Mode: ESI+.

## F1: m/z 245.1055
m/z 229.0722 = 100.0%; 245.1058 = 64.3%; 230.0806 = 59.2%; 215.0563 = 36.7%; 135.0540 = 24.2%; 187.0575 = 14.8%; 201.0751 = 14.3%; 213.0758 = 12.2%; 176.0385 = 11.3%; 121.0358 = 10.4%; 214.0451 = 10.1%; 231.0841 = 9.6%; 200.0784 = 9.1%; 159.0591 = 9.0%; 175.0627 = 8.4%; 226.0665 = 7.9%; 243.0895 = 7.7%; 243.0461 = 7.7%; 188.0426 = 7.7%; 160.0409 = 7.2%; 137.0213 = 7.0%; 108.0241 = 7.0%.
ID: Tentative formulas, best first: C12H13N4O2+ 0.09. tR 210 s.

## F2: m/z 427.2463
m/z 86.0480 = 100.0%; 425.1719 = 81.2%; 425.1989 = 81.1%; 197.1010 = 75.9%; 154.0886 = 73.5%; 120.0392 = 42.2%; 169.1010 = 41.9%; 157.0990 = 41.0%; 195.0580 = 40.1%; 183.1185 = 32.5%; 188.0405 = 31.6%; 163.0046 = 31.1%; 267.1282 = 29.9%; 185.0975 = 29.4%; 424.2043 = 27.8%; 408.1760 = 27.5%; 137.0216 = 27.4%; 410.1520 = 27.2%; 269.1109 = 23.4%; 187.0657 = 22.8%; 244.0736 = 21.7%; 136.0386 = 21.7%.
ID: By mass alone: 169.1010 C13H13+. tR 191 s.

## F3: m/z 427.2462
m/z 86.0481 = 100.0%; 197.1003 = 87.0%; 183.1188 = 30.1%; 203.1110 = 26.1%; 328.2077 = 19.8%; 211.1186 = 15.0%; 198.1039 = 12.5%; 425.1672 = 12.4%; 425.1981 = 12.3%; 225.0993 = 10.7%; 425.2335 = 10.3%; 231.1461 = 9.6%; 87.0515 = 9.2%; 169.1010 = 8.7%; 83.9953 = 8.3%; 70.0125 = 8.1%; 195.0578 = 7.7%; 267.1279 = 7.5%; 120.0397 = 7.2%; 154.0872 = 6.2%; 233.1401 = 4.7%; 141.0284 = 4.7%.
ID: By mass alone: 169.1010 C13H13+, 154.0872 C8H12NO2+. tR 183 s.

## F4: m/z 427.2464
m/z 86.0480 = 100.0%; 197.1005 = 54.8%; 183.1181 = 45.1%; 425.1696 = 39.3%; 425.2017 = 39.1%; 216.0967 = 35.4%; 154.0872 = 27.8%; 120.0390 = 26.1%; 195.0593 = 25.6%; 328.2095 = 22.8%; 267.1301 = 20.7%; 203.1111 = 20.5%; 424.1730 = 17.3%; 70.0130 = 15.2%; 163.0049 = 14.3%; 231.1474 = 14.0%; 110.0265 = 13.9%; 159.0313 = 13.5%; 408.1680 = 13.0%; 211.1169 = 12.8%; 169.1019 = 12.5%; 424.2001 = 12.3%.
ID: By mass alone: 169.1019 C13H13+, 154.0872 C8H12NO2+. tR 185 s.

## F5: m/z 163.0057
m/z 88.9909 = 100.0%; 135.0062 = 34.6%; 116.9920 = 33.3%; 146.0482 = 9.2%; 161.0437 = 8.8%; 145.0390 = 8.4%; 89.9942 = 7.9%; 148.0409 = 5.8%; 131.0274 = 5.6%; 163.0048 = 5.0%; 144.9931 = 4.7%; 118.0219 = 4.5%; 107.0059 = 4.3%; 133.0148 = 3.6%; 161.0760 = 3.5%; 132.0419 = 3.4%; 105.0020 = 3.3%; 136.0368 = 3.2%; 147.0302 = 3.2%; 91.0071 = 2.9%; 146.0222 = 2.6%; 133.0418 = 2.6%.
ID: Likely metal adduct ion. tR 110 s.

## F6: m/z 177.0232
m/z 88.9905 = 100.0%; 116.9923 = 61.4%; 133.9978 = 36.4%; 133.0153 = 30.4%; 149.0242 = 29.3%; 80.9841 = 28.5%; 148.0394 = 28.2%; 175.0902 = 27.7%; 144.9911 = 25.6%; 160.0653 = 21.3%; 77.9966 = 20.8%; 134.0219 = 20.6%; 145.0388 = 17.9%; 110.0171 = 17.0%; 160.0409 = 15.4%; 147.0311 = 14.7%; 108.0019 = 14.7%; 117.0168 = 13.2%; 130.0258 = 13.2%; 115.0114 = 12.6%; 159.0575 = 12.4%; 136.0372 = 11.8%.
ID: Probably not a sample metabolite as such: calcium adduct ion, CaC5H12NOCl+. tR 156 s.

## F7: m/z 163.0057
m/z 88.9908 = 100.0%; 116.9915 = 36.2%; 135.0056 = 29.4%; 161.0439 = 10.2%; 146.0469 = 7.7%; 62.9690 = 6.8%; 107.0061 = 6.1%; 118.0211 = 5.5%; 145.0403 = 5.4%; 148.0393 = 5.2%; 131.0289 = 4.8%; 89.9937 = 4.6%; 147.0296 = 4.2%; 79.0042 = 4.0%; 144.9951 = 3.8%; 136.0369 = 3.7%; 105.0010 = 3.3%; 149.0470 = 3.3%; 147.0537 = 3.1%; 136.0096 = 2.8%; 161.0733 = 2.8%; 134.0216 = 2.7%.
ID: Likely metal adduct ion. tR 108 s.

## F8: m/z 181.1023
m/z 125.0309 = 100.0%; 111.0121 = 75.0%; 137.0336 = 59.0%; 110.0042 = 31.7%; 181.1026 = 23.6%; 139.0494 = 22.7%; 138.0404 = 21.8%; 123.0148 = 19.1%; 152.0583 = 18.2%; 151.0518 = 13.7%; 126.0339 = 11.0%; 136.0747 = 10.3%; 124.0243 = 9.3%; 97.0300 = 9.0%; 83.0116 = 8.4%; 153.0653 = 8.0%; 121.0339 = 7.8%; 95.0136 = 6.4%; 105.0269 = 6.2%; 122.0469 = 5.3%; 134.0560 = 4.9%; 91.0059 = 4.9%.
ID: Ion formula probably C14H13+. The call may need more than this one scan. Some main peaks are unassigned, so the spectrum may be mixed. tR 196 s.

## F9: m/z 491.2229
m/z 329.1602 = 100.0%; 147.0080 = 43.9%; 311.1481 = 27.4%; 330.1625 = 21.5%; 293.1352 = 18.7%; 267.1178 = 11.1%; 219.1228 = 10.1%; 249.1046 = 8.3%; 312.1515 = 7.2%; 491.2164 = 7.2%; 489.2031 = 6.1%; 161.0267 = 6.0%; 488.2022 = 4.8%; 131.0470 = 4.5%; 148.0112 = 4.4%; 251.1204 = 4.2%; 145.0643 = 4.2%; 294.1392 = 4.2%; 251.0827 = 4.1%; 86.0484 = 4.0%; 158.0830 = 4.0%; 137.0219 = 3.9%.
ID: Tentative formulas, best first: C25H35N2O6S+ 0.13. tR 204 s.

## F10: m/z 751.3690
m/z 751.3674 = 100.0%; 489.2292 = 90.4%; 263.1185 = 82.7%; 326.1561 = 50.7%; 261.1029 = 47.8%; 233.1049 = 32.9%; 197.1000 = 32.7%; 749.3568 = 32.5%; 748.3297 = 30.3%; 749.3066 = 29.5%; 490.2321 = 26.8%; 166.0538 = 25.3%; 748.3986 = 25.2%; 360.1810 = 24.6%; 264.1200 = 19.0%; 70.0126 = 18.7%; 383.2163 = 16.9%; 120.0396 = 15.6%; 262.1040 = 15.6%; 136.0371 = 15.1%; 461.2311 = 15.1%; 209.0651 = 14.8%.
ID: Ion formula probably C38H51N6O10+. The call may need more than this one scan. tR 187 s.
Peak formulas, by exact mass: m/z 209.0651 C7H13O7+ | m/z 263.1185 C17H15N2O+ | m/z 751.3674 precursor
Ranked candidates for C38H50N6O10 [M+H]+: 0.35 CC(C)C(NC(=O)C1CCCN1C(=O)C(N)Cc1ccc(O)cc1)C(=O)NC(CCC(=O)O)C(=O)N1CCCC1C(=O)NC(Cc1ccccc1)C(=O)O | 0.65 none of these

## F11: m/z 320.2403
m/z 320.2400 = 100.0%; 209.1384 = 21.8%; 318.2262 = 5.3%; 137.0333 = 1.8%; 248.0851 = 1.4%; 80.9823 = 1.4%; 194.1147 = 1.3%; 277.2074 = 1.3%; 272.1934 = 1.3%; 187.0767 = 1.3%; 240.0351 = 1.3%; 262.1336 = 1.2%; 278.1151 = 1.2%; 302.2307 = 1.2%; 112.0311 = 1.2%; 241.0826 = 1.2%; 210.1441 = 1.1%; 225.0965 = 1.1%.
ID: Unknown. tR 292 s.

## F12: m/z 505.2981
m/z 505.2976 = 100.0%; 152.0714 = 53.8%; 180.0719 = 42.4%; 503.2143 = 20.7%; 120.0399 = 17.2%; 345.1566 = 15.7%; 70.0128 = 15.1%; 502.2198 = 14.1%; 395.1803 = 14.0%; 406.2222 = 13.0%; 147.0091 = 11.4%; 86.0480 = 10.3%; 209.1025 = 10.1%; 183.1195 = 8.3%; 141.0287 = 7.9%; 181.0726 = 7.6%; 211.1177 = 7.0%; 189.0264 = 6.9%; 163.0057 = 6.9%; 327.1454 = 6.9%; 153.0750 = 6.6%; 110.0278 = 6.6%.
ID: By mass alone: 152.0714 C8H10NO2+, 141.0287 C5H5N2O3+. tR 193 s.

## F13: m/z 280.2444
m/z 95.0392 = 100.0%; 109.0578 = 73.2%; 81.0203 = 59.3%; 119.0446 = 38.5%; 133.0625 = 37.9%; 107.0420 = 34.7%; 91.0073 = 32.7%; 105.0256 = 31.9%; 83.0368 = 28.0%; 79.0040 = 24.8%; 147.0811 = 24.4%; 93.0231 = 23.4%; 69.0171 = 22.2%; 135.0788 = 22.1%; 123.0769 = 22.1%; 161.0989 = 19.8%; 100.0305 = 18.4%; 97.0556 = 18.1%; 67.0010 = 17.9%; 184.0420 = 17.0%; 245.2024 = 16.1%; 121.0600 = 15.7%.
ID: Unknown. tR 292 s.

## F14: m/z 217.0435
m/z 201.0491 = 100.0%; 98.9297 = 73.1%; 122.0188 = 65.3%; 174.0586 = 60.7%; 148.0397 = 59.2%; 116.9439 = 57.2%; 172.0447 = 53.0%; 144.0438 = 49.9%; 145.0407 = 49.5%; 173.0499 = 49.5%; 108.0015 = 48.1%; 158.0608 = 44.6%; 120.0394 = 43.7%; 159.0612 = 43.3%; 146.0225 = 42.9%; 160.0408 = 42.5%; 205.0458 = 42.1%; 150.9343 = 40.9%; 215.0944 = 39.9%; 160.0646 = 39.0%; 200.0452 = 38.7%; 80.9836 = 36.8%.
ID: Likely inorganic or metal-containing ion. This scan alone may not settle the call. tR 132 s.

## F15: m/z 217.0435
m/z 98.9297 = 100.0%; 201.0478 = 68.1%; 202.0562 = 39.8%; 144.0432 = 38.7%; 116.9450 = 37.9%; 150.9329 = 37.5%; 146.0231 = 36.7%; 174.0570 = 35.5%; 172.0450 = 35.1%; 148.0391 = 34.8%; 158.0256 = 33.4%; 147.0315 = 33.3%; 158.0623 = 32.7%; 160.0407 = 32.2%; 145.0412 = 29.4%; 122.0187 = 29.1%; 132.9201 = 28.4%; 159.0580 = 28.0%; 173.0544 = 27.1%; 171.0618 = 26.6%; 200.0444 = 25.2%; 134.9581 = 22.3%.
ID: Likely inorganic or metal-containing ion. This scan alone may not settle the call. tR 128 s.

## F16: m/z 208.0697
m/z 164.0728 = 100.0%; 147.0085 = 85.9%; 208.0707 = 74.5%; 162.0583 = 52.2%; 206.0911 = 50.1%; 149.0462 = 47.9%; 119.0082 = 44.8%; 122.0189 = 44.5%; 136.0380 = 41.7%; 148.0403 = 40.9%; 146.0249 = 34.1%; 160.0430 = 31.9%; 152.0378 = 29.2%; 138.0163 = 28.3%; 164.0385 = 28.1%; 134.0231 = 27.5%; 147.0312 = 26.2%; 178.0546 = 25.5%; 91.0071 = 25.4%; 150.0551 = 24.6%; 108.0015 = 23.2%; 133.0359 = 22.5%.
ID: Neutral losses: C2H5NO2 to 133.0359. tR 140 s.

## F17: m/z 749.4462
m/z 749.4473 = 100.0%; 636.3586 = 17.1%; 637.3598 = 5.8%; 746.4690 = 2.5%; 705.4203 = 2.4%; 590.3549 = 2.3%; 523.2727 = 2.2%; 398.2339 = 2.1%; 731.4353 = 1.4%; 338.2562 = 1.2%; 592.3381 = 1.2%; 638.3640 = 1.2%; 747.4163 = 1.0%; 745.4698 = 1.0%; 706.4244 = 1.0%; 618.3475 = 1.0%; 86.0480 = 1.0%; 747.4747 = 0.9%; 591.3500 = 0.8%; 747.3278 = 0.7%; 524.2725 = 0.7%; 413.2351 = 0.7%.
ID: Not annotated. tR 264 s.

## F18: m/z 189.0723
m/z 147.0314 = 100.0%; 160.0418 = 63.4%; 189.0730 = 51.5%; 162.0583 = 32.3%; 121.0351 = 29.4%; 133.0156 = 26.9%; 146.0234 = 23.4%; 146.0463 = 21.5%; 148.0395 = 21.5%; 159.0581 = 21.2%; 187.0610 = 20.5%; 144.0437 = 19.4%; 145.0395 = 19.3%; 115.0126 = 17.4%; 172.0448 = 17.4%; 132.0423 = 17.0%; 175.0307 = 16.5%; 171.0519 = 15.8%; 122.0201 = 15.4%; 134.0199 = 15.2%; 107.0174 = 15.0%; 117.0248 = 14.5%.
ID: Neutral losses: NH3 to 172.0448. tR 212 s.

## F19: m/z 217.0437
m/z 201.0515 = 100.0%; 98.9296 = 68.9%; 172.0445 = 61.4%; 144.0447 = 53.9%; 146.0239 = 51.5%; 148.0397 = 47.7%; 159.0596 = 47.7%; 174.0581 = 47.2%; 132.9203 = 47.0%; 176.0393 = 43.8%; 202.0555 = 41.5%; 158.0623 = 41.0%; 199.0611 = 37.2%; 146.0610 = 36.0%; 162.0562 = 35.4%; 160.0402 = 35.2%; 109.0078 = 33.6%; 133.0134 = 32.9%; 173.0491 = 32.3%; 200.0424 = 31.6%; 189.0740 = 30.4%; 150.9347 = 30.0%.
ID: Likely inorganic or metal-containing ion. This scan alone may not settle the call. tR 130 s.

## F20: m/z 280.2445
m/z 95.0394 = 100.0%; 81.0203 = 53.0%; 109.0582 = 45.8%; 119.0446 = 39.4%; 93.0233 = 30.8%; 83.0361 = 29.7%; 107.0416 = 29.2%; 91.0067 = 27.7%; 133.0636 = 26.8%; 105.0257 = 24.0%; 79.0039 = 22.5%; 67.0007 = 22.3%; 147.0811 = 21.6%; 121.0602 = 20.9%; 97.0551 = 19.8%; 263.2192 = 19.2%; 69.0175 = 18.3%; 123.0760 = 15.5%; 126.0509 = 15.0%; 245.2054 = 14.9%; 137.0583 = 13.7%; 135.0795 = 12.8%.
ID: Neutral losses: H2O + NH3 to 245.2054. tR 294 s.

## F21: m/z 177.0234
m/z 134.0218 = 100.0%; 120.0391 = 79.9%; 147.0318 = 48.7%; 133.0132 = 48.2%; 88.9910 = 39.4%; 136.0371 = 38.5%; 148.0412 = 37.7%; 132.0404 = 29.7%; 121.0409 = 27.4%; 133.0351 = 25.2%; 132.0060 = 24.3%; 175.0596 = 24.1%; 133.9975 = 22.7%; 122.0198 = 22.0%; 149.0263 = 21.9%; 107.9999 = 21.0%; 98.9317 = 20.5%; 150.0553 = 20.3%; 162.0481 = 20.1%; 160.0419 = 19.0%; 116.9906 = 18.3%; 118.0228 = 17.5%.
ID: Probably not a sample metabolite as such: calcium adduct ion, CaC5H12NOCl+. tR 107 s.

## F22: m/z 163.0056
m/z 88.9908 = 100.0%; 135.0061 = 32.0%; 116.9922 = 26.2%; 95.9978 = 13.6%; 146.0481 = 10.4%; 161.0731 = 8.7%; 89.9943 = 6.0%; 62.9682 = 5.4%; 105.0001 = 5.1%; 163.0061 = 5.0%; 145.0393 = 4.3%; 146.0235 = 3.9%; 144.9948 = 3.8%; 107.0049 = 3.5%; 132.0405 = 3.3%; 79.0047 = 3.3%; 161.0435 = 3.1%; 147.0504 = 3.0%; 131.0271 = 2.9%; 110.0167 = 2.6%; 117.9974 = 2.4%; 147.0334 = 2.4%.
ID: Likely metal adduct ion. tR 116 s.

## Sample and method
Mass spectrometer: impact HD
Preparation in this study: Extraction with 50% methanol-water; UPLC with Kinetex 1.7 um C18 column (50x2.1 mm); Bruker Maxis Impact Q-TOF, ESI positive mode, MS/MS.
Sample metadata: extract: 50% methanol in water; time: day 4; material: ground coffee culture extract; run type: medium control
Data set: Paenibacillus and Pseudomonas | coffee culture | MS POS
